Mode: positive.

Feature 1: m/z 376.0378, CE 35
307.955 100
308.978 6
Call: Ion formula probably C15H17Cl3N3O2+. A better scan would help confirm this. Much of the strong signal is not assigned to this ion. RT 18.4 min.

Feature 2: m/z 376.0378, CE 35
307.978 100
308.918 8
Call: Ion formula probably C15H17Cl3N3O2+. A better scan would help confirm this. RT 18.3 min.

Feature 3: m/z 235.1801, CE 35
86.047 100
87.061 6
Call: Ion formula probably C14H23N2O+. Estimated probability 0.67. RT 18.5 min.

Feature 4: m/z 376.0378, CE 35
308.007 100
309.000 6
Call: Ion formula probably C15H17Cl3N3O2+. A better scan would help confirm this. Much of the strong signal is not assigned to this ion. RT 18.5 min.

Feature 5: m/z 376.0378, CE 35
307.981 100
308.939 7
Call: Ion formula probably C15H17Cl3N3O2+. A better scan would help confirm this. RT 18.2 min.

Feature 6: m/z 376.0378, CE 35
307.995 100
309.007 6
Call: Ion formula probably C15H17Cl3N3O2+. A better scan would help confirm this. Much of the strong signal is not assigned to this ion. RT 18.5 min.

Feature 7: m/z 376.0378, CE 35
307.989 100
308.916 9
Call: [M+H]+ of C15H16Cl3N3O2, probably Prochloraz, CCCN(CCOc1c(Cl)cc(Cl)cc1Cl)C(=O)n1ccnc1. A better scan would help confirm this. Estimated probability 0.83. RT 18.5 min.
Possible structures for C15H16Cl3N3O2 [M+H]+ (probability): Prochloraz, CCCN(CCOc1c(Cl)cc(Cl)cc1Cl)C(=O)n1ccnc1: 0.83; not listed: 0.17

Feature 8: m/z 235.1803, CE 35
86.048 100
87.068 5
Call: Ion formula probably C14H23N2O+. Estimated probability 0.66. RT 18.3 min.

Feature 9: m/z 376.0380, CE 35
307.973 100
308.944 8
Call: [M+H]+ of C15H16Cl3N3O2, probably Prochloraz, CCCN(CCOc1c(Cl)cc(Cl)cc1Cl)C(=O)n1ccnc1. A better scan would help confirm this. Estimated probability 0.83. RT 18.3 min.
Possible structures for C15H16Cl3N3O2 [M+H]+ (probability): Prochloraz, CCCN(CCOc1c(Cl)cc(Cl)cc1Cl)C(=O)n1ccnc1: 0.83; not listed: 0.17
Annotated peaks: 307.973: C10H9Cl3N3O2+ loss of C5H8

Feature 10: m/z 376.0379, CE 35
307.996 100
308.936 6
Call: Ion formula probably C15H17Cl3N3O2+. A better scan would help confirm this. Much of the strong signal is not assigned to this ion. RT 18.2 min.

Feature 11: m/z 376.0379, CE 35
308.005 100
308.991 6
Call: [M+H]+ of C15H16Cl3N3O2, probably Prochloraz, CCCN(CCOc1c(Cl)cc(Cl)cc1Cl)C(=O)n1ccnc1. Much of the strong signal is not assigned to this ion. RT 18.4 min.

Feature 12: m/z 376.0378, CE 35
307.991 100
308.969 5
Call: Ion formula probably C15H17Cl3N3O2+. A better scan would help confirm this. Much of the strong signal is not assigned to this ion. RT 18.5 min.

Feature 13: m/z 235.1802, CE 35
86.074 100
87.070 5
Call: Ion formula probably C14H23N2O+. Estimated probability 0.63. RT 18.3 min.

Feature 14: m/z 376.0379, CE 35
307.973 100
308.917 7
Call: [M+H]+ of C15H16Cl3N3O2, probably Prochloraz, CCCN(CCOc1c(Cl)cc(Cl)cc1Cl)C(=O)n1ccnc1. A better scan would help confirm this. Estimated probability 0.83. RT 18.2 min.
Possible structures for C15H16Cl3N3O2 [M+H]+ (probability): Prochloraz, CCCN(CCOc1c(Cl)cc(Cl)cc1Cl)C(=O)n1ccnc1: 0.83; not listed: 0.17
Annotated peaks: 307.973: C10H9Cl3N3O2+ loss of C5H8

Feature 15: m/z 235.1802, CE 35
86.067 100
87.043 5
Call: Ion formula probably C14H23N2O+. Much of the strong signal is not assigned to this ion. RT 18.5 min.

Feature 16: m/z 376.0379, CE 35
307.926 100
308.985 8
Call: Ion formula probably C15H17Cl3N3O2+. A better scan would help confirm this. Much of the strong signal is not assigned to this ion. RT 18.3 min.

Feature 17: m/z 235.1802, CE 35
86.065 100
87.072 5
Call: Ion formula probably C14H23N2O+. Much of the strong signal is not assigned to this ion. RT 18.2 min.

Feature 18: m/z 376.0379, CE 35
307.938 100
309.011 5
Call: Ion formula probably C15H17Cl3N3O2+. A better scan would help confirm this. Much of the strong signal is not assigned to this ion. RT 18.3 min.

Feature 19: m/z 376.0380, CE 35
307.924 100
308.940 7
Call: Ion formula probably C15H17Cl3N3O2+. A better scan would help confirm this. Much of the strong signal is not assigned to this ion. RT 18.4 min.

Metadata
Organism listed for the study: Cucurbita maxima
Acquired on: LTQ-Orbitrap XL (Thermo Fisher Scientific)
Run details: isolate: KDRI2022_SE67_CM0001; tissue: fruit; organism: Cucurbita maxima; treatment: boiled
Data set: LC-MS analysis of boiled squash
Accession: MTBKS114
